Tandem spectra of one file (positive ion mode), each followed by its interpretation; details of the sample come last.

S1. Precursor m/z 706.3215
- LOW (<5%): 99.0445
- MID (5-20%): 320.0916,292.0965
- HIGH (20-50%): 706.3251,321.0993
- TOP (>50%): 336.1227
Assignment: Formula candidates: C39H48NO11+, score 0.50. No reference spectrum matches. Collision energy 27.5.

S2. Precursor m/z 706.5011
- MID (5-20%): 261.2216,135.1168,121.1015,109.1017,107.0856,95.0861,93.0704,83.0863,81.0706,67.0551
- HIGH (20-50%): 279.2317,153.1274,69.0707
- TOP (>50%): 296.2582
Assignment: Formula candidates: C37H73NO9P+, score 0.68. Top candidate: [M+H]+ of C37H72NO9P. Assuming C37H73NO9P+: assigned ions: 296.2582 C18H34NO2+, 279.2317 C18H31O2+, 261.2216 C18H29O+, 153.1274 C10H17O+, 135.1168 C10H15+, 121.1015 C9H13+, 109.1017 C8H13+, 107.0856 C8H11+, 95.0861 C7H11+, 93.0704 C7H9+, 83.0863 C6H11+, 81.0706 C6H9+, 69.0707 C5H9+, 67.0551 C5H7+. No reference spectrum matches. Collision energy 27.5.

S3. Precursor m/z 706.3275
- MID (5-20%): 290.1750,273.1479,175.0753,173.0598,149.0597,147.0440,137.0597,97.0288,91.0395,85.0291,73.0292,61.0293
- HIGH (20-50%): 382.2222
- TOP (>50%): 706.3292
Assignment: Tentative composition C32H52NO16+. (p = 0.60). Collision energy 27.5.
Annotated peaks: 61.0293 C2H5O2+; 73.0292 C3H5O2+; 85.0291 C4H5O2+; 91.0395 C3H7O3+; 97.0288 C5H5O2+; 137.0597 C8H9O2+; 147.0440 C9H7O2+; 149.0597 C9H9O2+; 173.0598 C11H9O2+; 175.0753 C11H11O2+; 273.1479 C17H21O3+; 290.1750 C17H24NO3+; 382.2222 C20H32NO6+; 706.3292 precursor

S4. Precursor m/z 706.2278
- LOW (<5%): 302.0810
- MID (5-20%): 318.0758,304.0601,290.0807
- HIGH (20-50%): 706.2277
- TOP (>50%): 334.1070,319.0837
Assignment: Formula candidates: C40H36NO11+, score 0.54. Top candidate: [M+H]+ of C40H35NO11. Assuming C40H36NO11+: fragments: 334.1070 C20H16NO4+, 318.0758 C19H12NO4+, 304.0601 C18H10NO4+, 290.0807 C18H12NO3+. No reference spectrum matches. Collision energy 27.5.

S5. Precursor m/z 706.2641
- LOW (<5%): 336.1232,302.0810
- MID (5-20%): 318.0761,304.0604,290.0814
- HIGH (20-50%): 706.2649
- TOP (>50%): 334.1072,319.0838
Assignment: Formula candidates: C41H40NO10+, score 0.54. Top candidate: [M+H]+ of C41H39NO10. Assuming C41H40NO10+: assigned ions: 336.1232 C20H18NO4+, 334.1072 C20H16NO4+, 318.0761 C19H12NO4+, 304.0604 C18H10NO4+, 290.0814 C18H12NO3+. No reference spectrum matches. Collision energy 27.5.

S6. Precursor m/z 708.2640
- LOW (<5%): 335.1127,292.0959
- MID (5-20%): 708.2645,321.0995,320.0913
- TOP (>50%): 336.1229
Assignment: Formula candidates: C37H42NO13+, score 0.35. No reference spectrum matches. Collision energy 27.5.

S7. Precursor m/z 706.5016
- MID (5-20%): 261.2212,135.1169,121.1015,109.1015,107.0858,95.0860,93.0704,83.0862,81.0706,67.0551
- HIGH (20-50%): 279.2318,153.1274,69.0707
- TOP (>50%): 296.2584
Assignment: Formula candidates: C37H73NO9P+, score 0.63. Top candidate: [M+H]+ of C37H72NO9P. Assuming C37H73NO9P+: assigned ions: 296.2584 C18H34NO2+, 279.2318 C18H31O2+, 261.2212 C18H29O+, 153.1274 C10H17O+, 135.1169 C10H15+, 121.1015 C9H13+, 109.1015 C8H13+, 107.0858 C8H11+, 95.0860 C7H11+, 93.0704 C7H9+, 83.0862 C6H11+, 81.0706 C6H9+, 69.0707 C5H9+, 67.0551 C5H7+. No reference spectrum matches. Collision energy 27.5.

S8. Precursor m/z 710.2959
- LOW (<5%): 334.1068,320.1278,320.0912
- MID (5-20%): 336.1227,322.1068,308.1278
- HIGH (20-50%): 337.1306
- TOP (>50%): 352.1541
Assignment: Formula candidates: C41H44NO10+, score 0.51. Top candidate: [M+H]+ of C41H43NO10. Assuming C41H44NO10+: peaks explained: 352.1541 C21H22NO4+, 336.1227 C20H18NO4+, 322.1068 C19H16NO4+, 308.1278 C19H18NO3+. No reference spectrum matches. Collision energy 27.5.

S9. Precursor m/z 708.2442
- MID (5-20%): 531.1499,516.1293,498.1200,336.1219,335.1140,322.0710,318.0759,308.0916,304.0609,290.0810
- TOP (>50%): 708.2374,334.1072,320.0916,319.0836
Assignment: Formula candidates: C40H38NO11+, score 0.49. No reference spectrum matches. Collision energy 27.5.

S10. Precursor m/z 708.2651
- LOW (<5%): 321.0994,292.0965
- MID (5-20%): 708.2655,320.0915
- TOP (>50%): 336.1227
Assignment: Formula candidates: C37H42NO13+, score 0.47. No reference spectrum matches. Collision energy 27.5.

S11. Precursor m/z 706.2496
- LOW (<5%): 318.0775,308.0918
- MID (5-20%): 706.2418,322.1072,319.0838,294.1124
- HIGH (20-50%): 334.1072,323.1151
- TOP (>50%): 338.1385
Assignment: Formula candidates: C37H40NO13+, score 0.54. Assuming C37H40NO13+: main product ions: 338.1385 C20H20NO4+, 334.1072 C20H16NO4+, 322.1072 C19H16NO4+, 308.0918 C18H14NO4+, 294.1124 C18H16NO3+. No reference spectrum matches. Collision energy 27.5.

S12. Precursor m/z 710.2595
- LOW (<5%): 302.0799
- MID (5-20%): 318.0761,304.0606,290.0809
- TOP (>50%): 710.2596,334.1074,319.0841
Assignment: Formula candidates: C40H40NO11+, score 0.53. Top candidate: [M+H]+ of C40H39NO11. Assuming C40H40NO11+: fragments: 334.1074 C20H16NO4+, 318.0761 C19H12NO4+, 304.0606 C18H10NO4+, 290.0809 C18H12NO3+. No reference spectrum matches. Collision energy 27.5.

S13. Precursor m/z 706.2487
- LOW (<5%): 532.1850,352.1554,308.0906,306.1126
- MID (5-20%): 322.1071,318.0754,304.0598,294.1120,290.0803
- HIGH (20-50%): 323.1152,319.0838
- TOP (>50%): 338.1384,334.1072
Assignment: Formula candidates: C37H40NO13+, score 0.50. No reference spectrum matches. Collision energy 27.5.

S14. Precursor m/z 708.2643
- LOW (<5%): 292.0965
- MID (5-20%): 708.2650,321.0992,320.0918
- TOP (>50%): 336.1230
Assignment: Formula candidates: C37H42NO13+, score 0.46. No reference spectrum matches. Collision energy 27.5.

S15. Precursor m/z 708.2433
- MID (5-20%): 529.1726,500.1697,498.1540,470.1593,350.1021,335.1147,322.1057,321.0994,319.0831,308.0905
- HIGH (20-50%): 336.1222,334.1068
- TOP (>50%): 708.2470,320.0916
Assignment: Formula candidates: C40H38NO11+, score 0.51. Top candidate: [M+H]+ of C40H37NO11. Assuming C40H38NO11+: fragment formulas: 529.1726 C27H29O11+, 500.1697 C29H26NO7+, 498.1540 C29H24NO7+, 470.1593 C28H24NO6+, 350.1021 C20H16NO5+, 336.1222 C20H18NO4+, 334.1068 C20H16NO4+, 320.0916 C19H14NO4+. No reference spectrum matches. Collision energy 27.5.

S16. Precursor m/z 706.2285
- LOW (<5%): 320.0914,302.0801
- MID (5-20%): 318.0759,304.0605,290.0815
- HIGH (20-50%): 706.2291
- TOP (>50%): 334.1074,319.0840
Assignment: Formula candidates: C40H36NO11+, score 0.50. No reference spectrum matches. Collision energy 27.5.

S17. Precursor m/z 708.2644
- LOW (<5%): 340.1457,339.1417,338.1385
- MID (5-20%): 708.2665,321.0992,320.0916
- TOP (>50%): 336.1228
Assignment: Formula candidates: C35H43NNaO13+, score 0.11. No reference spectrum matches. Collision energy 27.5.

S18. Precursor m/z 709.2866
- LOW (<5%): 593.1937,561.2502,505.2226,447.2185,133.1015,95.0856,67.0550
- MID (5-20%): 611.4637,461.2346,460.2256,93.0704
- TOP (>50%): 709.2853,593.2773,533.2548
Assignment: Mass differences fit C6H8O6 to 533.2548. Formula candidates: C26H49N2O20+, score 0.62; C38H45O13+, score 0.32. Assuming C26H49N2O20+: assigned ions: 593.2773 C22H45N2O16+, 561.2502 C21H41N2O15+, 533.2548 C20H41N2O14+, 505.2226 C18H37N2O14+, 461.2346 C17H37N2O12+, 447.2185 C16H35N2O12+, 133.1015 C10H13+, 95.0856 C7H11+, 93.0704 C7H9+, 67.0550 C5H7+. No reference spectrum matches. Collision energy 27.5.

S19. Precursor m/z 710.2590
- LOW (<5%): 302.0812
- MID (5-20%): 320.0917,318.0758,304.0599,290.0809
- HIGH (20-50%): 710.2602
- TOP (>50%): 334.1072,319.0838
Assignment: Formula candidates: C40H40NO11+, score 0.53. Top candidate: [M+H]+ of C40H39NO11. Assuming C40H40NO11+: fragments: 334.1072 C20H16NO4+, 320.0917 C19H14NO4+, 318.0758 C19H12NO4+, 304.0599 C18H10NO4+, 290.0809 C18H12NO3+. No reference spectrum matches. Collision energy 27.5.

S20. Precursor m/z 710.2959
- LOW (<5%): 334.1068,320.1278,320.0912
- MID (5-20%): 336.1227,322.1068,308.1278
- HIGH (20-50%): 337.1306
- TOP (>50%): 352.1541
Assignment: Formula candidates: C41H44NO10+, score 0.51. Top candidate: [M+H]+ of C41H43NO10. Assuming C41H44NO10+: fragment formulas: 352.1541 C21H22NO4+, 336.1227 C20H18NO4+, 322.1068 C19H16NO4+, 308.1278 C19H18NO3+. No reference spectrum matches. Collision energy 27.5.

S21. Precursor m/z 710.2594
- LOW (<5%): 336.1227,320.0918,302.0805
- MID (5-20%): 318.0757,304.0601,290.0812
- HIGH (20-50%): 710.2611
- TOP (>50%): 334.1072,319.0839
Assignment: Formula candidates: C40H40NO11+, score 0.56. Top candidate: [M+H]+ of C40H39NO11. Assuming C40H40NO11+: peaks explained: 334.1072 C20H16NO4+, 318.0757 C19H12NO4+, 304.0601 C18H10NO4+, 290.0812 C18H12NO3+. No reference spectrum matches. Collision energy 27.5.

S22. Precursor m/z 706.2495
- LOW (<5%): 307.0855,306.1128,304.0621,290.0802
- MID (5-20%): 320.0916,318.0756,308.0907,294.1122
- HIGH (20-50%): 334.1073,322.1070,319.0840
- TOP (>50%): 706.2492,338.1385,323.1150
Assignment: Formula candidates: C37H40NO13+, score 0.56. Assuming C37H40NO13+: fragments: 338.1385 C20H20NO4+, 334.1073 C20H16NO4+, 322.1070 C19H16NO4+, 320.0916 C19H14NO4+, 318.0756 C19H12NO4+, 308.0907 C18H14NO4+, 306.1128 C19H16NO3+, 294.1122 C18H16NO3+, 290.0802 C18H12NO3+. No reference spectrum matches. Collision energy 27.5.

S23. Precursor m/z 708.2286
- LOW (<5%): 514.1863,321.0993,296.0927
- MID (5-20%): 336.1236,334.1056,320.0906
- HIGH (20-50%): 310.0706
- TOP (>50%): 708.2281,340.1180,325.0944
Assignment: Formula candidates: C36H38NO14+, score 0.53. Assuming C36H38NO14+: main product ions: 514.1863 C30H28NO7+, 340.1180 C19H18NO5+, 336.1236 C20H18NO4+, 310.0706 C17H12NO5+. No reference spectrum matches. Collision energy 27.5.

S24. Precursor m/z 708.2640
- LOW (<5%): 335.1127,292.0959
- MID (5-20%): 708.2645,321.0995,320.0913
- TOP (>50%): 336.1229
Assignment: Formula candidates: C37H42NO13+, score 0.35. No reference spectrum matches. Collision energy 27.5.

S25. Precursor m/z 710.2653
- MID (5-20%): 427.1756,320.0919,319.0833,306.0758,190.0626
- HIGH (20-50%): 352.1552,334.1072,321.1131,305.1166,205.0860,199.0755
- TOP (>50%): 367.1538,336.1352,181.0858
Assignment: Tentative composition C33H44NO16+. (p = 0.82). Collision energy 27.5.
Annotated peaks: 181.0858 C10H13O3+; 190.0626 C11H10O3+•; 199.0755 C13H11O2+; 205.0860 C12H13O3+; 305.1166 C20H17O3+; 306.0758 C18H12NO4+; 319.0833 C19H13NO4+•; 320.0919 C19H14NO4+; 321.1131 C20H17O4+; 334.1072 C20H16NO4+; 336.1352 C21H20O4+•; 352.1552 C21H22NO4+; 367.1538 C22H23O5+; 427.1756 C24H27O7+

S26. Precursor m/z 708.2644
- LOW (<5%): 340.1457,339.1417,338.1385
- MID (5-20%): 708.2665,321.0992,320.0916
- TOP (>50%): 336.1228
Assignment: Formula candidates: C35H43NNaO13+, score 0.11. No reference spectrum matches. Collision energy 27.5.

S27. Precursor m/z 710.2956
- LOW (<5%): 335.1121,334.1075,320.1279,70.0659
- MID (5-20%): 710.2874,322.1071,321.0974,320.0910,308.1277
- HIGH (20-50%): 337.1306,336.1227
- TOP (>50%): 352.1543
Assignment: Formula candidates: C41H44NO10+, score 0.53. Top candidate: [M+H]+ of C41H43NO10. Assuming C41H44NO10+: peaks explained: 352.1543 C21H22NO4+, 336.1227 C20H18NO4+, 334.1075 C20H16NO4+, 322.1071 C19H16NO4+, 321.0974 C16H17O7+, 320.0910 C19H14NO4+, 308.1277 C19H18NO3+. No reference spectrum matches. Collision energy 27.5.

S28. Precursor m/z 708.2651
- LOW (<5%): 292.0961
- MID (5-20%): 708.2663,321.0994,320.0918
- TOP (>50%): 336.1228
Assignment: Formula candidates: C37H42NO13+, score 0.47. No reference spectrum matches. Collision energy 27.5.

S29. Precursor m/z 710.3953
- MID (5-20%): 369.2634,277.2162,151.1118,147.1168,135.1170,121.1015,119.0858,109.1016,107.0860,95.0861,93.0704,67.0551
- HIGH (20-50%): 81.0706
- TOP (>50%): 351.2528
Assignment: Formula candidates: C33H60NO15+, score 0.57. Top candidate: [M+NH4]+ of C33H56O15. Assuming C33H60NO15+: peaks explained: 369.2634 C21H37O5+, 351.2528 C21H35O4+, 277.2162 C18H29O2+, 151.1118 C10H15O+, 147.1168 C11H15+, 135.1170 C10H15+, 121.1015 C9H13+, 119.0858 C9H11+, 109.1016 C8H13+, 107.0860 C8H11+, 95.0861 C7H11+, 93.0704 C7H9+, 81.0706 C6H9+, 67.0551 C5H7+. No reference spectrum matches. Collision energy 27.5.

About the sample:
Organism listed for the study: Coptis chinensis
Instrument: Q Exactive
Data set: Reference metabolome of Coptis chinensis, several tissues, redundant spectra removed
